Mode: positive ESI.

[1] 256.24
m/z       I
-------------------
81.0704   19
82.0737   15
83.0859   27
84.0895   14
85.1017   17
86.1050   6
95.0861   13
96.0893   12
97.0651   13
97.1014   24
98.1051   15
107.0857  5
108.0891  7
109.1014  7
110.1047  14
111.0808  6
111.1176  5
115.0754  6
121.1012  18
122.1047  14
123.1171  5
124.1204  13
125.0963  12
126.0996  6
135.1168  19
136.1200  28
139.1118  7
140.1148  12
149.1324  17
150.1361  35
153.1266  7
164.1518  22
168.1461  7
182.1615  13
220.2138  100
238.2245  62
By mass alone: 139.1118 C9H15O+, 125.0963 C8H13O+, 123.1171 C9H15+, 111.0808 C7H11O+, 109.1014 C8H13+, 97.1014 C7H13+, 97.0651 C6H9O+, 95.0861 C7H11+, 85.1017 C6H13+, 83.0859 C6H11+, 81.0704 C6H9+. Eluted at 7.4 min.

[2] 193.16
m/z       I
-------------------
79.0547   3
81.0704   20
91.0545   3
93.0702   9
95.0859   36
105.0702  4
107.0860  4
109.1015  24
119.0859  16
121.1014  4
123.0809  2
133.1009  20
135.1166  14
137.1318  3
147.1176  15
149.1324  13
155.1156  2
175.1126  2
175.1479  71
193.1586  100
By mass alone: 149.1324 C11H17+, 135.1166 C10H15+, 133.1009 C10H13+, 121.1014 C9H13+, 119.0859 C9H11+, 109.1015 C8H13+, 107.0860 C8H11+, 105.0702 C8H9+, 95.0859 C7H11+, 93.0702 C7H9+, 81.0704 C6H9+. Eluted at 7.4 min.

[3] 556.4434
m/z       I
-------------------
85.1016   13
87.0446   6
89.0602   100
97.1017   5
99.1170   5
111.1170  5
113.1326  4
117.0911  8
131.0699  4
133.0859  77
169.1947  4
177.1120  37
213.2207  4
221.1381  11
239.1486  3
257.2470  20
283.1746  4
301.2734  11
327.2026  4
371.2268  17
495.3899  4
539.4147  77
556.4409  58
By mass alone: 133.0859 C6H13O3+, 117.0911 C6H13O2+, 111.1170 C8H15+, 89.0602 C4H9O2+, 87.0446 C4H7O2+, 85.1016 C6H13+. Often a marker: 133.0859 (polyethylene glycol unit), 89.0602 (polyethylene glycol unit); isomers are possible. Eluted at 7.4 min.

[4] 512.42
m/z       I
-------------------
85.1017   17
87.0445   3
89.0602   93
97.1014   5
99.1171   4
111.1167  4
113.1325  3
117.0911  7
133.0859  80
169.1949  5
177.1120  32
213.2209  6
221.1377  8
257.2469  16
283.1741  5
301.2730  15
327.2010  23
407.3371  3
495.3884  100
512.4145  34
By mass alone: 133.0859 C6H13O3+, 117.0911 C6H13O2+, 97.1014 C7H13+, 89.0602 C4H9O2+, 85.1017 C6H13+. Often a marker: 133.0859 (polyethylene glycol unit), 89.0602 (polyethylene glycol unit); isomers are possible. Eluted at 7.4 min.

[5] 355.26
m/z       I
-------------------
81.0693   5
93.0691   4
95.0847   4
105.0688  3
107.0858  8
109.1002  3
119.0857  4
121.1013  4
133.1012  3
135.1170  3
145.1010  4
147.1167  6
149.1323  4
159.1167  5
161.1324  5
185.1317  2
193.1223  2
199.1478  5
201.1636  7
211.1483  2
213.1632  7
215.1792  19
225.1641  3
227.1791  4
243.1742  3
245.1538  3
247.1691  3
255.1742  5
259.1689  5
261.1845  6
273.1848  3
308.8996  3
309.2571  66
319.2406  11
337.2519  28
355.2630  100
By mass alone: 161.1324 C12H17+, 159.1167 C12H15+, 149.1323 C11H17+, 147.1167 C11H15+, 145.1010 C11H13+, 133.1012 C10H13+, 121.1013 C9H13+, 119.0857 C9H11+, 107.0858 C8H11+, 81.0693 C6H9+. Eluted at 7.4 min.

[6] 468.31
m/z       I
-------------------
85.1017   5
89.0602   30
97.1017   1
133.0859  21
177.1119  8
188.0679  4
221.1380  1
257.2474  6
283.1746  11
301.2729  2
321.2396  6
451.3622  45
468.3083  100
By mass alone: 133.0859 C6H13O3+, 89.0602 C4H9O2+, 85.1017 C6H13+. Often a marker: 133.0859 (polyethylene glycol unit), 89.0602 (polyethylene glycol unit); isomers are possible. Eluted at 7.4 min.

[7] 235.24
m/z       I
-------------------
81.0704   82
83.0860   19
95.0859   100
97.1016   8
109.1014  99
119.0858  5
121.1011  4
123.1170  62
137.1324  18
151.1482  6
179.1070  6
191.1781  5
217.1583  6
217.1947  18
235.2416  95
By mass alone: 137.1324 C10H17+. Eluted at 7.4 min.

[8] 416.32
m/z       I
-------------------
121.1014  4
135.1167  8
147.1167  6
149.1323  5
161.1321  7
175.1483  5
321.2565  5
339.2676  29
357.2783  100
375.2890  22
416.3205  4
By mass alone: 161.1321 C12H17+, 147.1167 C11H15+, 135.1167 C10H15+. Eluted at 7.4 min.

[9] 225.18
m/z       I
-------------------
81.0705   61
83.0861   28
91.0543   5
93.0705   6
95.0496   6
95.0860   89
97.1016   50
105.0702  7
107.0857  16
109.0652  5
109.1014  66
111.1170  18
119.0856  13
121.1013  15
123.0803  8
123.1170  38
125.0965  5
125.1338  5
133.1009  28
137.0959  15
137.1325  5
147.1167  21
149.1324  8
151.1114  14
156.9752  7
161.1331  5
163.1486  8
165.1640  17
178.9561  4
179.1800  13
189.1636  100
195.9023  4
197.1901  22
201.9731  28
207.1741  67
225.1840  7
Unknown. Eluted at 7.4 min.

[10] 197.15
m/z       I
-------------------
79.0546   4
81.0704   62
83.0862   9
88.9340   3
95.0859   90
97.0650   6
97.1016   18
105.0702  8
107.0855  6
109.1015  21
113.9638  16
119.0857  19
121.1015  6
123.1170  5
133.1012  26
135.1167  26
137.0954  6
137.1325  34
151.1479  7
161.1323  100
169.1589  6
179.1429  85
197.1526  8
Unassigned. Eluted at 7.4 min.

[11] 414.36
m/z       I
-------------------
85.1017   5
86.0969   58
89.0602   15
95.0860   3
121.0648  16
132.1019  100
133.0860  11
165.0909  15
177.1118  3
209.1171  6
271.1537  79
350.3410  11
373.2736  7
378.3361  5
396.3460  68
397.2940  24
By mass alone: 133.0860 C6H13O3+, 132.1019 C6H14NO2+, 121.0648 C8H9O+, 89.0602 C4H9O2+, 86.0969 C5H12N+. Often a marker: 89.0602 (polyethylene glycol unit), 86.0969 (leucine or isoleucine immonium); isomers are possible. Eluted at 7.3 min.

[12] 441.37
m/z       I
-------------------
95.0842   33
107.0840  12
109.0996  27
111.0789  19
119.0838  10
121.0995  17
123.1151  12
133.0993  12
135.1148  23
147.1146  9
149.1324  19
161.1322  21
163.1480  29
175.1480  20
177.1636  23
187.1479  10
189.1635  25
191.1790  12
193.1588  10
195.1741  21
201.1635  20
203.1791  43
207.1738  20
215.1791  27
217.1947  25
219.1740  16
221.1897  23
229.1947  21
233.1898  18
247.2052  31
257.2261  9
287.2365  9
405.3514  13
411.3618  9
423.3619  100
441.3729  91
By mass alone: 163.1480 C12H19+, 161.1322 C12H17+, 149.1324 C11H17+. Eluted at 7.4 min.

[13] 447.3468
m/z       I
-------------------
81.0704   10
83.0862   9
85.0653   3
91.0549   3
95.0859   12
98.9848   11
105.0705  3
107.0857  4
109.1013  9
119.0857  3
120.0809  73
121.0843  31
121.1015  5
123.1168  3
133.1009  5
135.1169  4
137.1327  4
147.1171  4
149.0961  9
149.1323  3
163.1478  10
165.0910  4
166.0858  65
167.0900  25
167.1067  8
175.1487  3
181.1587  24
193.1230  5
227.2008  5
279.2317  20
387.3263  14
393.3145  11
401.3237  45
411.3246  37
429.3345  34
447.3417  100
By mass alone: 163.1478 C12H19+, 149.0961 C10H13O+, 135.1169 C10H15+, 133.1009 C10H13+, 121.1015 C9H13+, 120.0809 C8H10N+, 109.1013 C8H13+, 107.0857 C8H11+, 95.0859 C7H11+, 81.0704 C6H9+. Often a marker: 120.0809 (phenylalanine immonium); isomers are possible. Eluted at 7.4 min.

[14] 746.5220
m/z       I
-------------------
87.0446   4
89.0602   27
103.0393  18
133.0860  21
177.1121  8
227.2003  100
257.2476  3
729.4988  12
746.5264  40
By mass alone: 133.0860 C6H13O3+, 103.0393 C4H7O3+, 89.0602 C4H9O2+. Often a marker: 133.0860 (polyethylene glycol unit), 89.0602 (polyethylene glycol unit); isomers are possible. Eluted at 7.3 min.

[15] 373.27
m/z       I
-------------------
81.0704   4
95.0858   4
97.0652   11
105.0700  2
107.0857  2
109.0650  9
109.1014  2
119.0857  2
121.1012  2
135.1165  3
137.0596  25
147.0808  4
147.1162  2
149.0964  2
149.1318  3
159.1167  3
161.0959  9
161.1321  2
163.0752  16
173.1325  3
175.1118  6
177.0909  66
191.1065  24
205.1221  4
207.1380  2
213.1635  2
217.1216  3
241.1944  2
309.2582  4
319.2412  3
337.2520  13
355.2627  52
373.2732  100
By mass alone: 109.0650 C7H9O+, 97.0652 C6H9O+, 95.0858 C7H11+, 81.0704 C6H9+. Eluted at 7.3 min.

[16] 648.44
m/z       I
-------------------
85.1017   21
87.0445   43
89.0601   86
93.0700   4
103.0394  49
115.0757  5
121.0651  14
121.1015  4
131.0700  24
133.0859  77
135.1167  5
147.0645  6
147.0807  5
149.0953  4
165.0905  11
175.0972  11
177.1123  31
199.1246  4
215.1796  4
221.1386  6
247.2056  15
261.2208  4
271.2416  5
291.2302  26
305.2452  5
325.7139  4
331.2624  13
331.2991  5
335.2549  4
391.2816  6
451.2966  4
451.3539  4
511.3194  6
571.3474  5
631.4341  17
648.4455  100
By mass alone: 135.1167 C10H15+, 133.0859 C6H13O3+, 131.0700 C6H11O3+, 121.1015 C9H13+, 121.0651 C8H9O+, 115.0757 C6H11O2+, 103.0394 C4H7O3+, 89.0601 C4H9O2+, 87.0445 C4H7O2+, 85.1017 C6H13+. Often a marker: 133.0859 (polyethylene glycol unit), 89.0601 (polyethylene glycol unit); isomers are possible. Eluted at 7.3 min.

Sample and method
Species: Homo sapiens
Acquired on: Q Exactive
Sample metadata: material: feces; method: Q Exactive
Project: AMG SeedGrant
